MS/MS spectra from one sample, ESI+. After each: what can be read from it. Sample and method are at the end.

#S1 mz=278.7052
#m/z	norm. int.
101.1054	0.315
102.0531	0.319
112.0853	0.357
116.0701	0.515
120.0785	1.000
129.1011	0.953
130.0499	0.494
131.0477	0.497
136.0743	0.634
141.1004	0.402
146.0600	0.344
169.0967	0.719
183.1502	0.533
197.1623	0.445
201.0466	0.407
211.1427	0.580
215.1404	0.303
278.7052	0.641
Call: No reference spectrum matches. No confident formula. RT 4.3 min.

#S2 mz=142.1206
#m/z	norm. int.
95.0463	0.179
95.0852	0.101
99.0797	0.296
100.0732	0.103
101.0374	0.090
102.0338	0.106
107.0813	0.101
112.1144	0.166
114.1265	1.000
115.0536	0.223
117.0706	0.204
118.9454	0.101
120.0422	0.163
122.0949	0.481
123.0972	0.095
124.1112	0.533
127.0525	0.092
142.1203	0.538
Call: Best ion formula, uncertain: C8H16NO+. RT 4.3 min.
Annotated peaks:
95.0852 = C7H11+ loss of CH5NO
99.0797 = C6H11O+ loss of C2H5N
100.0732 = C5H10NO+ loss of C3H6
114.1265 = C7H16N+ loss of CO
124.1112 = C8H14N+ loss of H2O
142.1203 = C8H16NO+ precursor

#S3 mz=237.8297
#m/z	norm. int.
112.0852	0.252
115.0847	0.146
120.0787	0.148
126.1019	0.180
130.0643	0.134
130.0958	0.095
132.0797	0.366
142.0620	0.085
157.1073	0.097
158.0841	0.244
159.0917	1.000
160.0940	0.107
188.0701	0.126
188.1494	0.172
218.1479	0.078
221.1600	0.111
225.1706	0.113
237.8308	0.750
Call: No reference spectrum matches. No confident formula. RT 4.5 min.

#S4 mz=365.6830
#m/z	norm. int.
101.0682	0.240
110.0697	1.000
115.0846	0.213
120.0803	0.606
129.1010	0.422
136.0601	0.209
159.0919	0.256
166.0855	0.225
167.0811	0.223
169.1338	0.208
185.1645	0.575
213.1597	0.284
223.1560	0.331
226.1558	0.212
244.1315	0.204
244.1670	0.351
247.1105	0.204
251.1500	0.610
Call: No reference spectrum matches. No confident formula. Fragments with one fitting formula: 115.0846 C5H11N2O+, 101.0682 C4H9N2O+. RT 4.3 min.

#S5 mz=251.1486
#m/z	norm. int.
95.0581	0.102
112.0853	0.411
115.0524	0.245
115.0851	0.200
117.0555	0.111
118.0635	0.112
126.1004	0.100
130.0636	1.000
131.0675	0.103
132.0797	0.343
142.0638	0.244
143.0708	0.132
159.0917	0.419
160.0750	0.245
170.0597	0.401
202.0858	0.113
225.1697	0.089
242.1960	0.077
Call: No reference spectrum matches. Ranked ion formulas (unconfirmed): C12H19N4O2+ (score 0.25, explains 83%). Fragments with one fitting formula: 115.0851 C5H11N2O+. RT 4.8 min.

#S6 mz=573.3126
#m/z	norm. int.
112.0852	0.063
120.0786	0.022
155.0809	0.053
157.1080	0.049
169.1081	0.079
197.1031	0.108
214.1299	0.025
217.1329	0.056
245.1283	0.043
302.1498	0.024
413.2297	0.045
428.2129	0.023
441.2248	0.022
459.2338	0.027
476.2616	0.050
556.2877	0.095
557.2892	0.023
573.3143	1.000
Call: Tentatively NC(N)=NCCCC(N)C(=O)NCC(=O)N1CCCC1C(=O)NC(Cc1ccccc1)C(=O)N1CCCC1C(=O)O or a related isomer (C27H40N8O6, [M+H]+). Likely class: Polypeptides. RT 4.1 min.
Candidates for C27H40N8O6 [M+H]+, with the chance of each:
NC(N)=NCCCC(N)C(=O)NCC(=O)N1CCCC1C(=O)NC(Cc1ccccc1)C(=O)N1CCCC1C(=O)O (13%)
none of these (87%)
Annotated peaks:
112.0852 = C5H10N3+
120.0786 = C8H10N+
155.0809 = C7H11N2O2+
157.1080 = C6H13N4O+
217.1329 = C13H17N2O+
476.2616 = C22H34N7O5+ loss of C5H7NO
556.2877 = C27H38N7O6+ loss of NH3
573.3143 = C27H41N8O6+ precursor

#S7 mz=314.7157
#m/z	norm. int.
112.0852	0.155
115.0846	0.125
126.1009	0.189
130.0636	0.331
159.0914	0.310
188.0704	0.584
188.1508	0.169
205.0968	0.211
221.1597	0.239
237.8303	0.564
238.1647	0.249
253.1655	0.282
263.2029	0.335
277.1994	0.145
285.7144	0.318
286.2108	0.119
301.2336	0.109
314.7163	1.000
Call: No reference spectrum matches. No confident formula. RT 4.5 min.

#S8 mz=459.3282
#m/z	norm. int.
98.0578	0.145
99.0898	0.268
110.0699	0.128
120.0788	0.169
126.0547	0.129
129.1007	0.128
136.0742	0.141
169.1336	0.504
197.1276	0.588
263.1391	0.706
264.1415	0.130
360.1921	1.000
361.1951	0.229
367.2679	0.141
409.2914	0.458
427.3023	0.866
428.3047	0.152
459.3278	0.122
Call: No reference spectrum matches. No confident formula. Neutral losses: CH4O to 427.3023. Fragments with one fitting formula: 169.1336 C9H17N2O+, 99.0898 C5H11N2+. RT 4.9 min.

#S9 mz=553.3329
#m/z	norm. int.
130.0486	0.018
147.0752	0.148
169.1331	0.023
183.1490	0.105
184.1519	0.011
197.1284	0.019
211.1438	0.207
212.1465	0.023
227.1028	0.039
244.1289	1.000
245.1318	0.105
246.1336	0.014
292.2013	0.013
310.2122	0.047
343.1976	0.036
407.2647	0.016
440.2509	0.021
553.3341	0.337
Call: Tentatively CC(C)CC(N)C(=O)N1CCCC1C(=O)NC(C(=O)N1CCCC1C(=O)NC(CCC(N)=O)C(=O)O)C(C)C or a related isomer (C26H44N6O7, [M+H]+). RT 4.1 min.
Candidates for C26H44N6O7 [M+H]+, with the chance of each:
CC(C)CC(N)C(=O)N1CCCC1C(=O)NC(C(=O)N1CCCC1C(=O)NC(CCC(N)=O)C(=O)O)C(C)C (54%)
CCC(C)C(N)C(=O)N1CCCC1C(=O)NC(C(=O)N1CCCC1C(=O)NC(CCC(N)=O)C(=O)O)C(C)C (in silico) (7%)
none of these (39%)
Annotated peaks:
147.0752 = C5H11N2O3+
183.1490 = C10H19N2O+
553.3341 = C26H45N6O7+ precursor

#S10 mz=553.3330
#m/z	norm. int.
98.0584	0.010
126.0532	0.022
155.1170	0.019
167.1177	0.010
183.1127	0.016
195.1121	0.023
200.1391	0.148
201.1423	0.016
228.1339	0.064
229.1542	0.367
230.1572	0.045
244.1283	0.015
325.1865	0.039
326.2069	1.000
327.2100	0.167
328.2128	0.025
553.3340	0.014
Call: Tentatively CCC(C)C(NC(=O)C(N)CC(N)=O)C(=O)N1CCCC1C(=O)N1CCCC1C(=O)NC(CC(C)C)C(=O)O or a related isomer (C26H44N6O7, [M+H]+). Likely class: Polypeptides. A better scan would help confirm this. RT 5.0 min.
Candidates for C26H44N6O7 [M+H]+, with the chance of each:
CCC(C)C(NC(=O)C(N)CC(N)=O)C(=O)N1CCCC1C(=O)N1CCCC1C(=O)NC(CC(C)C)C(=O)O (28%)
CCC(C)C(NC(=O)C1CCCN1C(=O)C1CCCN1C(=O)C(NC(=O)C(N)CC(N)=O)C(C)CC)C(=O)O (in silico) (8%)
none of these (64%)

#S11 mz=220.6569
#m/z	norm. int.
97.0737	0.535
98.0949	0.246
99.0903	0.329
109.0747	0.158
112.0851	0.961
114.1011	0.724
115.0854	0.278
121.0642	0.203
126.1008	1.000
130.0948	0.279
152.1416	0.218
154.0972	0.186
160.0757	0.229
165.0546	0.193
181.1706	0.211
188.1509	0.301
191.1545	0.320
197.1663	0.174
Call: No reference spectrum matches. No confident formula. RT 4.5 min.

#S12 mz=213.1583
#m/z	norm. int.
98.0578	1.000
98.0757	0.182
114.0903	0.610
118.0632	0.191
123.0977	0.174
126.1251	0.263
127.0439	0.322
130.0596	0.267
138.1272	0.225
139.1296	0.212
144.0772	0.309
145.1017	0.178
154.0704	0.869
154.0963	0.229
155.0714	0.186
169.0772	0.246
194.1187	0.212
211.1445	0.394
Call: Best ion formula, uncertain: C11H21N2O2+. A better scan would help confirm this. RT 4.5 min.

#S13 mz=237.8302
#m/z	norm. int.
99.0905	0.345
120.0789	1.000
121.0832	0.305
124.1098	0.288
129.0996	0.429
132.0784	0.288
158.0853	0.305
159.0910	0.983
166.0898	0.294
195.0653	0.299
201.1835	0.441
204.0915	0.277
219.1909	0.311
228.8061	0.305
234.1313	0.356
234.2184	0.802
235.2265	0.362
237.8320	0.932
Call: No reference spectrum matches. No confident formula. RT 4.9 min.

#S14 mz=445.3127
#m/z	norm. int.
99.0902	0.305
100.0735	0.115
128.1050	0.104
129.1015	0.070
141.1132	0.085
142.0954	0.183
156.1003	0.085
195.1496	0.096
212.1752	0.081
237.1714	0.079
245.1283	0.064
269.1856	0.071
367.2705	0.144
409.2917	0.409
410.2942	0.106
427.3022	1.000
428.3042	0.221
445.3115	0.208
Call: Best ion formula, uncertain: C20H41N6O5+. Another ion of the same compound would help confirm this. RT 4.6 min.
Annotated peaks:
99.0902 = C5H11N2+
128.1050 = C7H14NO+
129.1015 = C6H13N2O+
141.1132 = C6H13N4+
142.0954 = C6H12N3O+
156.1003 = C8H14NO2+
237.1714 = C12H21N4O+
367.2705 = C19H35N4O3+ loss of CH6N2O2
409.2917 = C20H37N6O3+ loss of 2 H2O
427.3022 = C20H39N6O4+ loss of H2O
445.3115 = C20H41N6O5+ precursor

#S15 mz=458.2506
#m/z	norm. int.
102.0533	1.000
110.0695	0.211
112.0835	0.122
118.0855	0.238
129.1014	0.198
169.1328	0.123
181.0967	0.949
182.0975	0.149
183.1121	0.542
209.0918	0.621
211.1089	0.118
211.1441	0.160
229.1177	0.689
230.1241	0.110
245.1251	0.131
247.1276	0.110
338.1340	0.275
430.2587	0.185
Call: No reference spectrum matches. No confident formula. Fragments with one fitting formula: 118.0855 C5H12NO2+, 102.0533 C4H8NO2+. RT 3.9 min.

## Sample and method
Species: Photorhabdus
Acquired on: impact
Preparation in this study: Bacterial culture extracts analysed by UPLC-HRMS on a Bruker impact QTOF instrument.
Study: Xenorhabdus Photorhabdus GoetheUni
Repository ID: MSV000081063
